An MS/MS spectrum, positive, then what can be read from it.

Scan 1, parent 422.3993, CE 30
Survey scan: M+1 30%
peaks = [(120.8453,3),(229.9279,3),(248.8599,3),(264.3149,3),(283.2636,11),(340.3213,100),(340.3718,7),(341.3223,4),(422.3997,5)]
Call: Ion formula probably C27H52NO2+. Retention time: 15.0 min.
Fragment ions: 422.3997 C27H52NO2+ (precursor); 340.3213 C21H42NO2+ loss of C6H10; 283.2636 C18H35O2+

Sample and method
Species: Caenorhabditis elegans
Acquired on: Thermo Orbitrap ID-X Tribrid
Study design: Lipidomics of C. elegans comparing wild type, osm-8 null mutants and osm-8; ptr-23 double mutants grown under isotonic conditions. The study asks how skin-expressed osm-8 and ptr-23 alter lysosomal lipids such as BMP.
Sample: genotype: osm-8(dr170) mutant; material: whole worms (day 1 adults); method: positive mode lipidomics, C18; time: day 1 adult; medium: NGM plates with OP50, 51 mM NaCl
Study: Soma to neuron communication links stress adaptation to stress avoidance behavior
